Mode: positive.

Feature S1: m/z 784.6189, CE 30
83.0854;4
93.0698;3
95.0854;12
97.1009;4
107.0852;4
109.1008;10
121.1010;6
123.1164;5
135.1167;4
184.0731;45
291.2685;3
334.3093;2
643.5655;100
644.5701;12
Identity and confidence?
Small ions: 123.1164 C9H15+, 121.1010 C9H13+, 109.1008 C8H13+, 95.0854 C7H11+. The spectrum may be mixed. It comes off at 15.6 min.

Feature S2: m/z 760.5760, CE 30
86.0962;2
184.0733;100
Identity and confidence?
Tentative composition C42H81NO8P+. The selected precursor is its M+2 isotope peak. Estimated probability 0.79. The spectrum may be mixed. It comes off at 15.6 min.

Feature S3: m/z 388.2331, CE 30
88.1120;100 [C5H14N+]
280.8241;30
287.7797;27
318.7163;31
Identity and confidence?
Tentative composition C19H34NO7+. Another ion of the same compound would help confirm this. Estimated probability 0.52. The spectrum may be mixed. It comes off at 15.6 min.

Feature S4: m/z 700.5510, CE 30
81.0698;25 [C6H9+]
93.0696;27 [C7H9+]
95.0856;22 [C7H11+]
117.0546;44 [C5H9O3+]
119.0849;35 [C9H11+]
121.1015;27 [C9H13+]
131.0857;31 [C10H11+]
145.1015;23 [C11H13+]
159.1172;25 [C12H15+]
173.1325;21 [C13H17+]
201.1640;29 [C15H21+]
265.2543;18
381.3014;100 [C26H39NO+•]
401.2697;20
Identity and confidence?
Tentative composition C43H74NO6+. Class: Glycerolipids. Estimated probability 0.81. It comes off at 15.6 min.

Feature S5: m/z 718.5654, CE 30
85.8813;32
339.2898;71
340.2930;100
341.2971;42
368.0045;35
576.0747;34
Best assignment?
Tentative composition C40H79NO7P+. The selected precursor is its M+2 isotope peak. It comes off at 15.6 min.

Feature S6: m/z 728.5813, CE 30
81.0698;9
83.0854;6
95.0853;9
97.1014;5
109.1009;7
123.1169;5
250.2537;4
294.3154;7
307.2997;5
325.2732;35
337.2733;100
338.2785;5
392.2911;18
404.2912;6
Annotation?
Tentative formulas, best first: C45H78NO6+ 0.76. The first would be C45H74O6 as [M+NH4]+. If C45H78NO6+: peaks explained: 337.2733 C21H37O3+, 325.2732 C20H37O3+, 307.2997 C21H39O+, 294.3154 C20H40N+, 123.1169 C9H15+, 109.1009 C8H13+, 97.1014 C7H13+, 95.0853 C7H11+, 83.0854 C6H11+, 81.0698 C6H9+. The spectrum may be mixed. It comes off at 15.6 min.

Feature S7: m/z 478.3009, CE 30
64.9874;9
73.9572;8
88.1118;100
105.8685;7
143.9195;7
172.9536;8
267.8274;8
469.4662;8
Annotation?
Small ions: 88.1118 C5H14N+. Tentative formulas, best first: C23H44NO9+ 0.09. The spectrum may be mixed. It comes off at 15.6 min.

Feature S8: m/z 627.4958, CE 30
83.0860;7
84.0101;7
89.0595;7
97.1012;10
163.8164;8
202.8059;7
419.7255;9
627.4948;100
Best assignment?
The ion is C38H68NaO5+. Another ion of the same compound would help confirm this. It comes off at 15.6 min.

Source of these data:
Species: Caenorhabditis elegans
MS platform: Thermo Orbitrap ID-X Tribrid
Sample: material: whole worms (day 1 adults); method: positive mode lipidomics, C18; medium: NGM plates with OP50, 51 mM NaCl; time: day 1 adult; genotype: wild type; sample source: C.Elegans tissue
Study: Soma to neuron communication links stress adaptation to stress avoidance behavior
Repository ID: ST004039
